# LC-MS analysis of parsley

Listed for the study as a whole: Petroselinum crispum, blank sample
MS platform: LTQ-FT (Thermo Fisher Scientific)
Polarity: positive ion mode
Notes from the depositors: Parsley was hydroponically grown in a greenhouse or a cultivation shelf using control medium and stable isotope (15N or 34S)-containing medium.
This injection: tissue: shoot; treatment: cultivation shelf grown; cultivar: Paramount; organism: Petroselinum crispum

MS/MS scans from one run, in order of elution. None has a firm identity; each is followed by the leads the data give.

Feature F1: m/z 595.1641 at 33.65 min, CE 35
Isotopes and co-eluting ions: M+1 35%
mass=205.0523; ab=3
mass=271.0975; ab=100; annotation=C16H15O4+
mass=457.1519; ab=26
mass=475.1641; ab=9
mass=481.2755; ab=4
mass=499.1761; ab=5
mass=511.1703; ab=8
mass=523.1685; ab=4
mass=529.1529; ab=12; annotation=C23H29O14+ (loss of C4H2O)
mass=541.2217; ab=8
mass=559.2922; ab=18
mass=577.2829; ab=65
What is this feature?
Ion formula probably C27H31O15+. A better scan would help confirm this. (p = 0.85)

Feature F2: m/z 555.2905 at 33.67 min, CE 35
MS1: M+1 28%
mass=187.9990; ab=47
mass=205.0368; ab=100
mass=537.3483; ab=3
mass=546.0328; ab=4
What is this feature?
Tentative formulas, best first: C23H49N4O5P2S+ 0.18.

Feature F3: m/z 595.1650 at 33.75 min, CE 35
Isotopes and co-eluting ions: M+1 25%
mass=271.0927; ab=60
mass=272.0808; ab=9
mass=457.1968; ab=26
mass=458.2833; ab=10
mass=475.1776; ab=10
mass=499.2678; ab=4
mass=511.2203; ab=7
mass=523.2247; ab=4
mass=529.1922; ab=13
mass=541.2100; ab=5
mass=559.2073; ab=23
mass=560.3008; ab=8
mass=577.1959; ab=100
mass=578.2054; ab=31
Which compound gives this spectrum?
Ion formula probably C27H31O15+. Some main peaks are unassigned, so the spectrum may be mixed.

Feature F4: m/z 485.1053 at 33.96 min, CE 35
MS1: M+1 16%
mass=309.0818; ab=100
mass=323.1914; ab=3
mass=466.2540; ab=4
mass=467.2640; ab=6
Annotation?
Tentative formulas, best first: C22H22NaO11+ 0.48.

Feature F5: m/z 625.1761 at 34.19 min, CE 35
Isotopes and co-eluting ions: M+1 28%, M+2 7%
mass=286.1004; ab=7
mass=301.1140; ab=100; annotation=C10H21O10+
Best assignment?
Ion formula probably C28H33O16+. (p = 0.68)

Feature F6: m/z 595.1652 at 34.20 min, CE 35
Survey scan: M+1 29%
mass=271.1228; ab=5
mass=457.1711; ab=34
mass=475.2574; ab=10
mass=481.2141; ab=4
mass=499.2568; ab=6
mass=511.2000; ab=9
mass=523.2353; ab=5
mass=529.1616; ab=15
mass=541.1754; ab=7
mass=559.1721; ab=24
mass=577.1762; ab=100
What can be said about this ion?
Ion formula probably C27H31O15+. A better scan would help confirm this. Some main peaks are unassigned, so the spectrum may be mixed.

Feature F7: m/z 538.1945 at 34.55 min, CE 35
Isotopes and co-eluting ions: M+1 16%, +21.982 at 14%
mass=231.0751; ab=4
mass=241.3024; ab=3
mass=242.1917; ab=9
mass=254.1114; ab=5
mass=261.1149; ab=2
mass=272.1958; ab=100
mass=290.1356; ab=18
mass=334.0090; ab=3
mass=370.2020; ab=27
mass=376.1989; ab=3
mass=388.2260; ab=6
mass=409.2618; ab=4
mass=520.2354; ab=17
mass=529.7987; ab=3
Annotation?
Tentative formulas, best first: C17H38N3O12P2+ 0.19; C24H33N3O9P+ 0.14.

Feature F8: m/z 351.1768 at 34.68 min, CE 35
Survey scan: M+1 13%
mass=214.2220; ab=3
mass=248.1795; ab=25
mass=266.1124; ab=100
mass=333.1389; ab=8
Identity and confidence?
Tentative formulas, best first: C15H31N2O3S2+ 0.31.

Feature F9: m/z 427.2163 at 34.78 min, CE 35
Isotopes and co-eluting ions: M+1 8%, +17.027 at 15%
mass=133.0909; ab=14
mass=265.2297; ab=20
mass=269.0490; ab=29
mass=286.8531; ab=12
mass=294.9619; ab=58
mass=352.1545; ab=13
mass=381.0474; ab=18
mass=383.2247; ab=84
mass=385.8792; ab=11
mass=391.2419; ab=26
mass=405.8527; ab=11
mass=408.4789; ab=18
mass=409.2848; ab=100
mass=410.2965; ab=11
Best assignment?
Likely formula C17H32N4O7 ([M+Na]+, ion C17H32N4NaO7+). Some main peaks are unassigned, so the spectrum may be mixed.

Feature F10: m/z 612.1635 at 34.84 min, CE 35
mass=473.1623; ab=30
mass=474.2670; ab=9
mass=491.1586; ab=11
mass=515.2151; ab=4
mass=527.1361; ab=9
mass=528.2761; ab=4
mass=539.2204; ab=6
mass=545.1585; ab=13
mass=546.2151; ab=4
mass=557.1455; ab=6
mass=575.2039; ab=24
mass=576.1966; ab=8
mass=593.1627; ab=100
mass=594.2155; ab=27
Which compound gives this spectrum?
Ion formula probably C27H31O16+. What was isolated is the M+1 isotope of that ion. The spectrum may be mixed.

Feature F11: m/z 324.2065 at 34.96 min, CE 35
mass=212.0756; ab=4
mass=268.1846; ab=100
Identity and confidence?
Ion formula probably C20H26N3O+. A better scan would help confirm this.

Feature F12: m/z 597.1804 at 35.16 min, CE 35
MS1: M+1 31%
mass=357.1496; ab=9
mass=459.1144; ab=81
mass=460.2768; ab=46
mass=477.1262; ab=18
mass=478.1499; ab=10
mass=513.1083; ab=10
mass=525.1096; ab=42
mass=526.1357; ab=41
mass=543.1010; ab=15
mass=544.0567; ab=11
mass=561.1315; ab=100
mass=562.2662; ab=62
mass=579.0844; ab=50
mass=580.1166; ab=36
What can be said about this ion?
Ion formula probably C27H33O15+. A better scan would help confirm this. Some main peaks are unassigned, so the spectrum may be mixed.

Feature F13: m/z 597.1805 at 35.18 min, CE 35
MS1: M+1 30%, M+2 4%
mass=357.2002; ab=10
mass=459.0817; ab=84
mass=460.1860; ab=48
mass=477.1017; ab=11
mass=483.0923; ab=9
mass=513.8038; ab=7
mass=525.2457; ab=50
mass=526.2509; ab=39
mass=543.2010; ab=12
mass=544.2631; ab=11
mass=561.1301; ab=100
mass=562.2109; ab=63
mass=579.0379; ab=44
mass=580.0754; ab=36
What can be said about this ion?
Ion formula probably C27H33O15+. A better scan would help confirm this. Some main peaks are unassigned, so the spectrum may be mixed.

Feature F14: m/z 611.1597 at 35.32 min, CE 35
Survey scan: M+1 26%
mass=287.1081; ab=31
mass=431.2039; ab=3
mass=449.0932; ab=100; annotation=C17H21O14+ (loss of C10H10O2)
mass=473.2081; ab=4
mass=527.1885; ab=3
mass=575.2083; ab=6
mass=592.2561; ab=3
mass=593.1899; ab=14
Identity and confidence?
Ion formula probably C27H31O16+. (p = 0.65)

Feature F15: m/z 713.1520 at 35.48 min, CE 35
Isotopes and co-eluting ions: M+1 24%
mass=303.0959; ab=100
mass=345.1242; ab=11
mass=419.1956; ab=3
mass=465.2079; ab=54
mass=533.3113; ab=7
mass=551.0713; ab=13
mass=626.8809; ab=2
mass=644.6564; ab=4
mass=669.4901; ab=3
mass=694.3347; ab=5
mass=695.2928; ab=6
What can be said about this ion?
Tentative formulas, best first: C25H33N2O22+ 0.13.

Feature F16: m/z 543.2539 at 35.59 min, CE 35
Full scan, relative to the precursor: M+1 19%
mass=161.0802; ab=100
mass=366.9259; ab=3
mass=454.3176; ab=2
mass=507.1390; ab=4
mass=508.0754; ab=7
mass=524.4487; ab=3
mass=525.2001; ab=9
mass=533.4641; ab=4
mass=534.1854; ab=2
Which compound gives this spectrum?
Tentative formulas, best first: C25H39N2O11+ 0.17.

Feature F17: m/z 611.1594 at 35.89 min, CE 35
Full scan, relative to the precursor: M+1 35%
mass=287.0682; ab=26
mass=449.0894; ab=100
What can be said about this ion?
Ion formula C27H31O16+; adduct and structure open. A better scan would help confirm this.

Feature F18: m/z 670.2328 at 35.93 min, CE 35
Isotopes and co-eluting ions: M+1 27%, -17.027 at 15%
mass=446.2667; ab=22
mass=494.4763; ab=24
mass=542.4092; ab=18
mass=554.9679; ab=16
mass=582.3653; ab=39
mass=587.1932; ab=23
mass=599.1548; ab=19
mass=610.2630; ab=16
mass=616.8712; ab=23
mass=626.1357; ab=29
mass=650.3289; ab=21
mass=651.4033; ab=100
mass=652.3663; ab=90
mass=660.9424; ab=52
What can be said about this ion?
Ion formula probably C30H40NO16+. Another ion of the same compound would help confirm this. Some main peaks are unassigned, so the spectrum may be mixed.

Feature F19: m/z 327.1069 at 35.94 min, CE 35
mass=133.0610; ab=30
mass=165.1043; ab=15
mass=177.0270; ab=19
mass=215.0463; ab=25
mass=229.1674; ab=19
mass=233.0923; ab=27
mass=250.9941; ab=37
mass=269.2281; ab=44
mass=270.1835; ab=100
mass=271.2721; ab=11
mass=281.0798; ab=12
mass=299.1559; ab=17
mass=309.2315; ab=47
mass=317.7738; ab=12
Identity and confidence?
Ion formula probably C15H19O8+. Another ion of the same compound would help confirm this. Some main peaks are unassigned, so the spectrum may be mixed. The spectrum may be mixed.

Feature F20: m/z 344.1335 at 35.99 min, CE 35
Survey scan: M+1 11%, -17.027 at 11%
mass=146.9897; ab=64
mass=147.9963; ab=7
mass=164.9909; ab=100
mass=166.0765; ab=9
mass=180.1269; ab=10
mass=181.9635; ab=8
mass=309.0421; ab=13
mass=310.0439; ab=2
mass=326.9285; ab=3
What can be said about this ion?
Ion formula C15H22NO8+; adduct and structure open. A better scan would help confirm this. (p = 0.95)

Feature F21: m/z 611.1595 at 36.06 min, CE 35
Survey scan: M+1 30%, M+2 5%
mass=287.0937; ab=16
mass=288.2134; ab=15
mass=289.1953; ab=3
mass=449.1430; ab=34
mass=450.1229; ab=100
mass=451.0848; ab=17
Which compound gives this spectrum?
Ion formula probably C27H31O16+.

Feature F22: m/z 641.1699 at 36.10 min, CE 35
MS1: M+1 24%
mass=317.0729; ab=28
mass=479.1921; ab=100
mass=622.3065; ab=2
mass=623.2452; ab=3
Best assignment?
Tentative formulas, best first: C28H33O17+ 0.85. Top candidate: [M+H]+ of C28H32O17. Under C28H33O17+: fragment formulas: 479.1921 C24H31O10+, 317.0729 C9H17O12+.

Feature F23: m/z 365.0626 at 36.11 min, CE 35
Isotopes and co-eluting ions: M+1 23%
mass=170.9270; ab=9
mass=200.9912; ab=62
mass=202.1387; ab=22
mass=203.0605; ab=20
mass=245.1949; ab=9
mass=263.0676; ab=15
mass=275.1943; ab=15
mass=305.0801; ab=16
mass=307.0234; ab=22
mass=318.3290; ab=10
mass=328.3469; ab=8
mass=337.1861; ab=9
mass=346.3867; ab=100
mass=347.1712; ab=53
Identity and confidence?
Ion formula probably C15H18KO8+. Another ion of the same compound would help confirm this. Some main peaks are unassigned, so the spectrum may be mixed.

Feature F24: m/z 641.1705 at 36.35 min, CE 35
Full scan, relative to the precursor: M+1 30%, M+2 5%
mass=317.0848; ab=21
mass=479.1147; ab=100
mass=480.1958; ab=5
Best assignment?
Ion formula probably C28H33O17+. A better scan would help confirm this.

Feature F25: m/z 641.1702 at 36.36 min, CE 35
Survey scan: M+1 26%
mass=317.0923; ab=19
mass=479.1052; ab=100; annotation=C18H23O15+ (loss of C10H10O2)
mass=480.1858; ab=5
What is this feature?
Ion formula probably C28H33O17+. A better scan would help confirm this. (p = 0.83).
Chance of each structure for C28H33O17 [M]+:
Petunidin 3,5-O-diglucoside, COc1cc(-c2[o+]c3cc(O)cc(OC4OC(CO)C(O)C(O)C4O)c3cc2OC2OC(CO)C(O)C(O)C2O)cc(O)c1O 0.21
COc1cc(-c2[o+]c3cc(OC4OC(CO)C(O)C(O)C4O)cc(O)c3cc2OC2OC(CO)C(O)C(O)C2O)cc(O)c1O 0.04
not listed 0.75

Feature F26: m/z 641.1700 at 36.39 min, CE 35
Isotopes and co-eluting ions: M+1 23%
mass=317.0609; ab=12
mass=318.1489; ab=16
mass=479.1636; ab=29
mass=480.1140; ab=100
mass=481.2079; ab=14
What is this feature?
Ion formula probably C28H33O17+. A better scan would help confirm this.

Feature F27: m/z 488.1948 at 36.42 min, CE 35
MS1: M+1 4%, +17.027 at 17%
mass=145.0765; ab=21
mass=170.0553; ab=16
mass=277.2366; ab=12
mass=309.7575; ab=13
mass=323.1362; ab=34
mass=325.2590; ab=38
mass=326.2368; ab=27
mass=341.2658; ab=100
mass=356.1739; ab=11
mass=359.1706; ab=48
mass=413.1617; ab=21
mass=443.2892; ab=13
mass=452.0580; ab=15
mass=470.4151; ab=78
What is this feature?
Precursor loses C2H5NO2 to 413.1617. Low-mass fragments fit 145.0765 C9H9N2+.

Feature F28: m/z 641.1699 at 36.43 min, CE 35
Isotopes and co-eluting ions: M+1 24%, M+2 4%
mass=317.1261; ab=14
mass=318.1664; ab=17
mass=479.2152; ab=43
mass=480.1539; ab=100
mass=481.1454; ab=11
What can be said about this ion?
Ion formula probably C28H33O17+. A better scan would help confirm this. Some main peaks are unassigned, so the spectrum may be mixed.

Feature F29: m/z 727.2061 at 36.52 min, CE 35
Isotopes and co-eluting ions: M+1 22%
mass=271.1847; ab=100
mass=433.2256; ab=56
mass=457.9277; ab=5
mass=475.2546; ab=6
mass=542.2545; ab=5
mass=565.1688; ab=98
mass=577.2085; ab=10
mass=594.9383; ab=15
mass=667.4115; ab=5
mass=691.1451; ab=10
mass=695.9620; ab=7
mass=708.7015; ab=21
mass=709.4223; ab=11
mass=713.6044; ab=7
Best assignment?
Tentative formulas, best first: C24H43N2O21S+ 0.25.
